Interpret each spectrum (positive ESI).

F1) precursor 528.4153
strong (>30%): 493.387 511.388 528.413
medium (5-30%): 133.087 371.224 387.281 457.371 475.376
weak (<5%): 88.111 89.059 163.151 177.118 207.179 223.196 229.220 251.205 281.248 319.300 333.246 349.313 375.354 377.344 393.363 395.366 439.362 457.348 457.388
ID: Neutral losses: NH3 to 511.388. Low-mass fragments fit 89.059 C4H9O2+, 88.111 C5H14N+. Observed at 70 s.

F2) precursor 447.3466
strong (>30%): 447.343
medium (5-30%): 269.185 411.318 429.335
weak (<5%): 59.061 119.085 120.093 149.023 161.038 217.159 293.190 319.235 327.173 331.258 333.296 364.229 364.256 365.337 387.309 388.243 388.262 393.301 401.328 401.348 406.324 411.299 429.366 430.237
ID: Low-mass fragments fit 119.085 C9H11+. Observed at 72 s.

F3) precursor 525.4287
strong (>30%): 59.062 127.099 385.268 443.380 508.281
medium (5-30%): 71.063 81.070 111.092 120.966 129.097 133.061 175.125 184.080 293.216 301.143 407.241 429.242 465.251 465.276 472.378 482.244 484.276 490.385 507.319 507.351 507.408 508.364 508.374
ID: Low-mass fragments fit 111.092 C6H11N2+, 81.070 C6H9+. Observed at 73 s.

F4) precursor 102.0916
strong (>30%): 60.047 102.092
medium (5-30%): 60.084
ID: Ion formula probably C5H12NO+. Observed at 74 s.

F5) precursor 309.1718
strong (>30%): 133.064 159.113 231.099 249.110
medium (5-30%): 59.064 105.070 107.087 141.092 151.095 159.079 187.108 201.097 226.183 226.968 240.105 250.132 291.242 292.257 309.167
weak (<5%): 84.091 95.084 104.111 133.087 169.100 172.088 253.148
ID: Low-mass fragments fit 141.092 C8H13O2+, 105.070 C8H9+. Observed at 74 s.

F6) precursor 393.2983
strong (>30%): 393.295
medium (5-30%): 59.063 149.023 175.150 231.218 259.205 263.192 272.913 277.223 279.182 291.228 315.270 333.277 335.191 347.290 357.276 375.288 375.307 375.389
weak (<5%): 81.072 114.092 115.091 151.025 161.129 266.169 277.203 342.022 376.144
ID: Neutral losses: H2O to 375.288, C2H4O2 to 333.277. Low-mass fragments fit 114.092 C6H12NO+. Observed at 74 s.

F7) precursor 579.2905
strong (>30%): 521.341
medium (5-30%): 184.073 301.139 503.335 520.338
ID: Ion formula probably C32H44NaO8+. This scan alone may not settle the call. Some main peaks are unassigned, so the spectrum may be mixed. Observed at 76 s.

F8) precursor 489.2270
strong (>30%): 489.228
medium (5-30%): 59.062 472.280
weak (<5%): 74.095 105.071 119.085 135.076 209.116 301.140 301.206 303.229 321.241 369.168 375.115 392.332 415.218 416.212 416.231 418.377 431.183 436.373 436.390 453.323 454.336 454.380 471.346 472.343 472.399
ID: Low-mass fragments fit 119.085 C9H11+, 105.071 C8H9+. Observed at 84 s.

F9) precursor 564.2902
strong (>30%): 547.266 [C33H39O7+]
medium (5-30%): 119.086 [C9H11+] 133.065 [C9H9O+] 279.123 [C15H19O5+] 413.195 [C24H29O6+] 461.202
weak (<5%): 427.171 529.416 529.438 547.436
ID: Ion formula probably C33H42NO7+. Observed at 87 s.

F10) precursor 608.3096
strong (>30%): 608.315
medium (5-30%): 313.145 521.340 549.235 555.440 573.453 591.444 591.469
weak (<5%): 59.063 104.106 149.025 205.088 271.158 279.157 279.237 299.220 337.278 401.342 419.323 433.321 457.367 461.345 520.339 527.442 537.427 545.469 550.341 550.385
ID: Neutral losses: C3H9N to 549.235. Low-mass fragments fit 104.106 C5H14NO+. Observed at 90 s.

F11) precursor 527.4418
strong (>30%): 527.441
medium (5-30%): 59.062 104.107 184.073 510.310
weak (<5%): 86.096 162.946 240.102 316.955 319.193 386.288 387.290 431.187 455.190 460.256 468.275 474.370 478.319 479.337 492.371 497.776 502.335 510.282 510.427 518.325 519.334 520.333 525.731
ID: Low-mass fragments fit 104.107 C5H14NO+, 86.096 C5H12N+. Observed at 92 s.

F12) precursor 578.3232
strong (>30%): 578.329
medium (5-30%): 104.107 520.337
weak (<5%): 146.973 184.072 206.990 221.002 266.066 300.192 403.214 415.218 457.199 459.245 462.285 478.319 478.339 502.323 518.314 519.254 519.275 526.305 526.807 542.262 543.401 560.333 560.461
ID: Low-mass fragments fit 104.107 C5H14NO+. Candidate ion formulas, none certain: C31H49NO7P+ 0.33. Observed at 103 s.

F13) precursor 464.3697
strong (>30%): 223.169 [C14H23O2+] 429.337 [C28H45O3+] 447.347 [C28H47O4+] 464.374 [C28H50NO4+ (precursor)]
medium (5-30%): 135.080 [C9H11O+] 149.095 [C10H13O+] 153.091 [C9H13O2+] 163.148 [C12H19+] 187.147 [C14H19+] 205.159 [C14H21O+] 393.314 [C28H41O+] 401.339 [C27H45O2+] 411.326 [C28H43O2+]
weak (<5%): 93.071 107.086 121.101 131.087 167.106 [C10H15O2+] 383.331 387.328 [C26H43O2+]
ID: Ion C28H50NO4+, likely [M+NH4]+ of C28H46O4; structure open. Observed at 107 s.

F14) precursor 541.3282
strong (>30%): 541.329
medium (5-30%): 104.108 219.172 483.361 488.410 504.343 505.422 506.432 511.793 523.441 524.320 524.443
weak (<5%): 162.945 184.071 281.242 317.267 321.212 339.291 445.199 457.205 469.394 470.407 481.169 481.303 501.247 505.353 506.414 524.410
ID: Neutral losses: HCl to 505.353. Low-mass fragments fit 104.108 C5H14NO+. Observed at 112 s.

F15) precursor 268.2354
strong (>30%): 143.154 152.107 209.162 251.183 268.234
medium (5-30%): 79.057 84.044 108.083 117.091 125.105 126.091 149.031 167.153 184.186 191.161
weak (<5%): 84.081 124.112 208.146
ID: Neutral losses: C3H9N to 209.162. Low-mass fragments fit 143.154 C8H19N2+. Observed at 116 s.

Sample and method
Study design: Untargeted lipidomics compares hepatic lipid profiles of wild type and knockout mice fed a high fat diet for 10 weeks. Each sample pooled liver tissue from three mice of the same group.
Method: QTOF positive mode
Run type: pooled QC
Data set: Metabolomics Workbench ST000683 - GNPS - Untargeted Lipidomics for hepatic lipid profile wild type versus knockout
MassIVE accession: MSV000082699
